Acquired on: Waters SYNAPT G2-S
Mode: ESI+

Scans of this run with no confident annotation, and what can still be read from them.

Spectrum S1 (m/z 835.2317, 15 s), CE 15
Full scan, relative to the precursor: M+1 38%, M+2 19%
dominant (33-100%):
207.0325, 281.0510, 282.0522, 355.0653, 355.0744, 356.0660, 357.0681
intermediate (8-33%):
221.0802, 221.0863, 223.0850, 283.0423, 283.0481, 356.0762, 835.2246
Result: Likely siloxane background ion.

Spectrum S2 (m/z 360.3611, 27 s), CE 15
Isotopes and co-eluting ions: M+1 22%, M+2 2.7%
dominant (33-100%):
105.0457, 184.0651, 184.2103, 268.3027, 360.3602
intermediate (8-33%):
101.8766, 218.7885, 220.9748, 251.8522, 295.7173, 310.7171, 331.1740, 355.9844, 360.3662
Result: Best ion formula, uncertain: C25H46N+. Some main peaks are unassigned, so the spectrum may be mixed.

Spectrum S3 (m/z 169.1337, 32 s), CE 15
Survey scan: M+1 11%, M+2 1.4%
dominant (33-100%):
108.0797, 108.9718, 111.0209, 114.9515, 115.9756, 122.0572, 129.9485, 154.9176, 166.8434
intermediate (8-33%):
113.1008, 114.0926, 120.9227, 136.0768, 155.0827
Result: Fragments with one fitting formula: 114.0926 C6H12NO+.

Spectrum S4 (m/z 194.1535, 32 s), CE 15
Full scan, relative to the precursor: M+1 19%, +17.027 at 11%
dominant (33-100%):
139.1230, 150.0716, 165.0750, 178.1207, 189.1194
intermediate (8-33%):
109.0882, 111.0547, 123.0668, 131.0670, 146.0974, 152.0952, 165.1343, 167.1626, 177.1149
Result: Best ion formula, uncertain: C12H20NO+. A better scan would help confirm this. Some main peaks are unassigned, so the spectrum may be mixed.

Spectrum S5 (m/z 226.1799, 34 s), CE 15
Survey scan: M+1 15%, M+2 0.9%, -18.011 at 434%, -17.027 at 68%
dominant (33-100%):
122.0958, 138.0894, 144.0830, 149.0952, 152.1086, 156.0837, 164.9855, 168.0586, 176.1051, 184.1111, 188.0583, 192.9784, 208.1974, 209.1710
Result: Ion formula C13H24NO2+; adduct and structure open. A better scan would help confirm this. Some main peaks are unassigned, so the spectrum may be mixed.

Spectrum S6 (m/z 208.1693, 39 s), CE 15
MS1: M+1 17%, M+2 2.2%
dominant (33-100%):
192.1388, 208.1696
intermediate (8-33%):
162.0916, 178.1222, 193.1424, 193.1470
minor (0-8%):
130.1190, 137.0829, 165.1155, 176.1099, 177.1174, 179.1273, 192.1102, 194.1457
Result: Best ion formula, uncertain: C13H22NO+.
Fragment ions: m/z 208.1696 precursor | m/z 193.1470 C12H19NO+• | m/z 192.1388 C12H18NO+ (CH4 lost) | m/z 178.1222 C11H16NO+ (C2H6 lost) | m/z 165.1155 C10H15NO+•
Possible structures for C13H21NO [M+H]+ (probability): CC(C)(C)c1ccc(O)c(C(C)(C)C)n1 (in silico): 14% | not listed: 86%

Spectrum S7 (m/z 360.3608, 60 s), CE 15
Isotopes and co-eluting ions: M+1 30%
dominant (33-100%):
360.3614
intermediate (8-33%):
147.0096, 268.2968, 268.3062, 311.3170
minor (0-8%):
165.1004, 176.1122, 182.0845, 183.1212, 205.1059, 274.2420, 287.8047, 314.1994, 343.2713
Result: Ion formula C25H46N+; adduct and structure open. A better scan would help confirm this.

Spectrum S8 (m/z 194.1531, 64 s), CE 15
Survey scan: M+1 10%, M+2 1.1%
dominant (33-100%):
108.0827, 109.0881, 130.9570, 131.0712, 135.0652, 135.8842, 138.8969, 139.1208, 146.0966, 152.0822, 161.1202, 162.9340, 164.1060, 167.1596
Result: Best ion formula, uncertain: C12H20NO+. Some main peaks are unassigned, so the spectrum may be mixed.

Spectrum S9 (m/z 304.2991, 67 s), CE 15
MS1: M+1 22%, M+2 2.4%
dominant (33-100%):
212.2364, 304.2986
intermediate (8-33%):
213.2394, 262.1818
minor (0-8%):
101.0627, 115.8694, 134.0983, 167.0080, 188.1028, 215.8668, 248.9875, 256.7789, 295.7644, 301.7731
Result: [M]+ of C21H38N; a weak lead is Benzododecinium, CCCCCCCCCCCC[N+](C)(C)Cc1ccccc1 or something close to it.
Fragment ions: m/z 304.2986 precursor | m/z 212.2364 C14H30N+ (C7H8 lost)
Possible structures for C21H38N [M]+ (probability): Benzododecinium, CCCCCCCCCCCC[N+](C)(C)Cc1ccccc1: 57% | not listed: 43%

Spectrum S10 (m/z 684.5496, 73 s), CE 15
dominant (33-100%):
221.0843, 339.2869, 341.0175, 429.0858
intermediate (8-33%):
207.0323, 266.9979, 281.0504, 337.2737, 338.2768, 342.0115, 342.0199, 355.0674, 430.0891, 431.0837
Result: Unknown. The spectrum may be mixed.

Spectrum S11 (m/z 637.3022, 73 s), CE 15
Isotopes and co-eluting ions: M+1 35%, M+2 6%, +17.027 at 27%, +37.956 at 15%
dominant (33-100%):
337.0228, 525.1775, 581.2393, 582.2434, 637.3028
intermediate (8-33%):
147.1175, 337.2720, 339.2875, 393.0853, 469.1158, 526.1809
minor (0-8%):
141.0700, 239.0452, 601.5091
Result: Best ion formula, uncertain: C33H51O8P2+.

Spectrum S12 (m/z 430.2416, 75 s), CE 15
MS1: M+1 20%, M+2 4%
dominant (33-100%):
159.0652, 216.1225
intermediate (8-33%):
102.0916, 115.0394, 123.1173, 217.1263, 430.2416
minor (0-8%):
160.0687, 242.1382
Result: [M+H]+ of C21H35NO8; best candidate, uncertain: COC(=O)CCC(=O)OCCN1C(C)(C)CC(OC(=O)CCC(=O)OC)CC1(C)C. Likely class: Carboxylic acids and derivatives.
Fragment ions: m/z 430.2416 precursor | m/z 242.1382 C12H20NO4+ | m/z 216.1225 C10H18NO4+ | m/z 159.0652 C7H11O4+ | m/z 123.1173 C9H15+ | m/z 115.0394 C5H7O3+ | m/z 102.0916 C5H12NO+
Possible structures for C21H35NO8 [M+H]+ (probability): COC(=O)CCC(=O)OCCN1C(C)(C)CC(OC(=O)CCC(=O)OC)CC1(C)C: 52% | not listed: 48%

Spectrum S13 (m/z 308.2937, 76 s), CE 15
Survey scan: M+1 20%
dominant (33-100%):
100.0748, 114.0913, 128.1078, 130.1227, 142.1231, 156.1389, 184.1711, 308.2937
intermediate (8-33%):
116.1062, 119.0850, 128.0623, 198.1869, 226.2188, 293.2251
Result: Best ion formula, uncertain: C20H38NO+.
Fragment ions: m/z 308.2937 precursor | m/z 198.1869 C12H24NO+ | m/z 184.1711 C11H22NO+ | m/z 156.1389 C9H18NO+ | m/z 142.1231 C8H16NO+ | m/z 130.1227 C7H16NO+ | m/z 128.1078 C7H14NO+ | m/z 119.0850 C9H11+ | m/z 116.1062 C6H14NO+ | m/z 114.0913 C6H12NO+ | m/z 100.0748 C5H10NO+

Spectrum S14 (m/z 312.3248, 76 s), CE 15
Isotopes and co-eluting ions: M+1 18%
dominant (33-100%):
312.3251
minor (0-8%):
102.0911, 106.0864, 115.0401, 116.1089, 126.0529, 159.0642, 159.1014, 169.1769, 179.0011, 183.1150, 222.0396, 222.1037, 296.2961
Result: Best ion formula, uncertain: C20H42NO+.

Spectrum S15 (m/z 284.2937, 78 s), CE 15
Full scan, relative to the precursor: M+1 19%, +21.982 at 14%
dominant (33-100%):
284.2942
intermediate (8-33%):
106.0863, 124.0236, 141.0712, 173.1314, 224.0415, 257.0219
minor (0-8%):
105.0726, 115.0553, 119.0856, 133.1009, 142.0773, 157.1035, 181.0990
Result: Not annotated.

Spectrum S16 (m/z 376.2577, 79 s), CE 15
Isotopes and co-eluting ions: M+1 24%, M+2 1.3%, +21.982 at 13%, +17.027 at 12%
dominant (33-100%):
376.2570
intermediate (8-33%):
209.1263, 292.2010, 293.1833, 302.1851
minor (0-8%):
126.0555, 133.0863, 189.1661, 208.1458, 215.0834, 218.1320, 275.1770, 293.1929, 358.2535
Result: C21H34N3O3+; most likely C21H33N3O3 as [M+H]+. No structure assigned.
Fragment ions: m/z 376.2570 precursor | m/z 302.1851 C17H24N3O2+ (C4H10O lost) | m/z 292.2010 C16H26N3O2+ (C5H8O lost) | m/z 275.1770 C16H23N2O2+ | m/z 218.1320 C14H18O2+• | m/z 126.0555 C6H8NO2+
Possible structures for C21H33N3O3 [M+H]+ (probability): CC(C)(C)C(=O)Nc1cc(NC(=O)C(C)(C)C)cc(NC(=O)C(C)(C)C)c1: 44% | not listed: 56%

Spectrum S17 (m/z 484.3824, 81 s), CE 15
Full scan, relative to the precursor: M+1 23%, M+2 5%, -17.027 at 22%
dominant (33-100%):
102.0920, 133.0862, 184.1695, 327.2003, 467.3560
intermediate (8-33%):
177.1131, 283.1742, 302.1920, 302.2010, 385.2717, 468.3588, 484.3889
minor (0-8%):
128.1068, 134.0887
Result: Best ion formula, uncertain: C24H54NO8+.
Fragment ions: m/z 484.3889 precursor | m/z 467.3560 C24H51O8+ (NH3 lost) | m/z 327.2003 C14H31O8+ | m/z 283.1742 C12H27O7+ | m/z 184.1695 C11H22NO+ | m/z 177.1131 C8H17O4+ | m/z 133.0862 C6H13O3+

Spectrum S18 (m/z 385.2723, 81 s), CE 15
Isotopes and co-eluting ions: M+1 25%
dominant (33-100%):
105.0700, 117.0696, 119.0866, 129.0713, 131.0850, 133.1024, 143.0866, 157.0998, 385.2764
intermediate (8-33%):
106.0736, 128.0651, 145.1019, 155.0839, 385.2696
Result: Fragments with one fitting formula: 145.1019 C11H13+, 143.0866 C11H11+, 133.1024 C10H13+, 129.0713 C10H9+, 119.0866 C9H11+, 117.0696 C9H9+, 105.0700 C8H9+.

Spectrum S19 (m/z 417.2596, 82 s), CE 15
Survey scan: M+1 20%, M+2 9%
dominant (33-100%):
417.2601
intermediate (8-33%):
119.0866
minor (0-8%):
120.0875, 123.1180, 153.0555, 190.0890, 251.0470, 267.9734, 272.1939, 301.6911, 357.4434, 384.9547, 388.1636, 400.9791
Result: Fragments with one fitting formula: 153.0555 C8H9O3+, 123.1180 C9H15+, 119.0866 C9H11+.

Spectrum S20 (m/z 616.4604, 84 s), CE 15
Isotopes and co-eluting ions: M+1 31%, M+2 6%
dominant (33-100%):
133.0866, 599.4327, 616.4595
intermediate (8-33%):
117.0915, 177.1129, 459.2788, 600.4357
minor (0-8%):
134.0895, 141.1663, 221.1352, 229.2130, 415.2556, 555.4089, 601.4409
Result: Ion formula C30H66NO11+; adduct and structure open.
Fragment ions: m/z 616.4595 precursor | m/z 555.4089 C28H59O10+ (C2H7NO lost) | m/z 459.2788 C20H43O11+ | m/z 415.2556 C18H39O10+ | m/z 177.1129 C8H17O4+ | m/z 133.0866 C6H13O3+ | m/z 117.0915 C6H13O2+

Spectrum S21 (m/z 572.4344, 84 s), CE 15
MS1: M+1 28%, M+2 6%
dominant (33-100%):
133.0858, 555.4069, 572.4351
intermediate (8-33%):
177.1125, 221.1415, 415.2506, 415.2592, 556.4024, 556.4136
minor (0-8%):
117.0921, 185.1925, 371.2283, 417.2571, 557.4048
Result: Best ion formula, uncertain: C28H62NO10+. A better scan would help confirm this.

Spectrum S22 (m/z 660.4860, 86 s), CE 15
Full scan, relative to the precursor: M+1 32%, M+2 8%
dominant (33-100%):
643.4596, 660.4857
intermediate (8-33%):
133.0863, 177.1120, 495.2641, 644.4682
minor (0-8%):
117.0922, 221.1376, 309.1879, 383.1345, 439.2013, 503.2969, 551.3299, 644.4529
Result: [M+NH4]+ of C32H66O12; a weak lead is CCCCCCCCCCOCCOCCOCCOCCOCCOCCOCCOCCOCCOCCOCCO or something close to it.
Fragment ions: m/z 660.4857 precursor | m/z 643.4596 C32H67O12+ (NH3 lost) | m/z 221.1376 C10H21O5+ | m/z 177.1120 C8H17O4+ | m/z 133.0863 C6H13O3+ | m/z 117.0922 C6H13O2+
Possible structures for C32H66O12 [M+NH4]+ (probability): CCCCCCCCCCOCCOCCOCCOCCOCCOCCOCCOCCOCCOCCOCCO: 39% | CC(C)CCCCCCCOCCOCCOCCOCCOCCOCCOCCOCCOCCOCCOCCO: 4% | not listed: 57%

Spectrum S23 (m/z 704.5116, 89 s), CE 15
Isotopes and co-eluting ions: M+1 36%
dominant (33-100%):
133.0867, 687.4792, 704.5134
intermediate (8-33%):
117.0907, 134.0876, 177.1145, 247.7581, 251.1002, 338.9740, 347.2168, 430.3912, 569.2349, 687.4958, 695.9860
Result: Best ion formula, uncertain: C34H74NO13+.

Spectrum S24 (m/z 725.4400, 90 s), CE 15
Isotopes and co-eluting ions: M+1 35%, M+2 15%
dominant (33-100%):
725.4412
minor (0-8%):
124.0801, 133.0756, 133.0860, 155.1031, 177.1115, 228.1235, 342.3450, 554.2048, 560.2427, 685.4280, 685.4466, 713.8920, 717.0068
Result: Best ion formula, uncertain: C34H70KO13+. Another ion of the same compound would help confirm this.

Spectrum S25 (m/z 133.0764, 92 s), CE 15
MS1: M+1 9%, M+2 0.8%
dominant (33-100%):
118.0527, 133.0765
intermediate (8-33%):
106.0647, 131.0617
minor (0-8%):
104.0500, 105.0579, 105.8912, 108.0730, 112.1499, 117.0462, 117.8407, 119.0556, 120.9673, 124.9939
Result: C8H9N2+; most likely C8H8N2 as [M+H]+. No structure assigned. A better scan would help confirm this.
Fragment ions: m/z 133.0765 precursor | m/z 118.0527 C7H6N2+• | m/z 106.0647 C7H8N+ (HCN lost) | m/z 104.0500 C7H6N+ (CH3N lost)
Possible structures for C8H8N2 [M+H]+ (probability): 5-Methylbenzimidazole, Cc1ccc2nc[nH]c2c1: 31% | 5-Methyl-5H-cyclopenta[b]pyrazine, CC1C=Cc2nccnc21: 19% | 5-methyl-4H-benzimidazole, CC1=CC=C2N=CN=C2C1: 6% | not listed: 44%

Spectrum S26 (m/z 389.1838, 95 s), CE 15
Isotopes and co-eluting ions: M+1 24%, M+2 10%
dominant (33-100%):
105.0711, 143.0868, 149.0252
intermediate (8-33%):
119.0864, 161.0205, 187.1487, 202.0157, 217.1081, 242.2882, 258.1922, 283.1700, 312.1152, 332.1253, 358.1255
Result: Fragments with one fitting formula: 143.0868 C11H11+, 119.0864 C9H11+, 105.0711 C8H9+.

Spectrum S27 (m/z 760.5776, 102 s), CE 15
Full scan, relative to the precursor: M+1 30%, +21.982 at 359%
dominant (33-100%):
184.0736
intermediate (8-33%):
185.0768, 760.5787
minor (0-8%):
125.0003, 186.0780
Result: C42H83NO8P+; most likely C42H82NO8P as [M+H]+. No structure assigned. A better scan would help confirm this.
Fragment ions: m/z 760.5787 precursor | m/z 184.0736 C5H15NO4P+ | m/z 125.0003 C2H6O4P+

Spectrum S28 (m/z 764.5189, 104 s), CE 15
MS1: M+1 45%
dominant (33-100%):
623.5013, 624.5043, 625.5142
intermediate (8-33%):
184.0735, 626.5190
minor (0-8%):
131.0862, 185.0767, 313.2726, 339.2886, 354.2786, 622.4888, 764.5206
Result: Ion formula C43H75NO8P+; adduct and structure open.
Fragment ions: m/z 764.5206 precursor | m/z 339.2886 C21H39O3+ | m/z 184.0735 C5H15NO4P+

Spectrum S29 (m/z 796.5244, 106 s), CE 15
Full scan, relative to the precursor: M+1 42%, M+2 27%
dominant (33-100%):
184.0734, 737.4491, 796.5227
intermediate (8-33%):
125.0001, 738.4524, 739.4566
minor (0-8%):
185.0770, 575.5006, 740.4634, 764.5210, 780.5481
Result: A weak lead: PC 34:2, C42H80NO8P, [M+K]+. Another ion of the same compound would help confirm this.
Fragment ions: m/z 796.5227 precursor | m/z 739.4566 C38H71KNO8P+• | m/z 737.4491 C39H71KO8P+ (C3H9N lost)
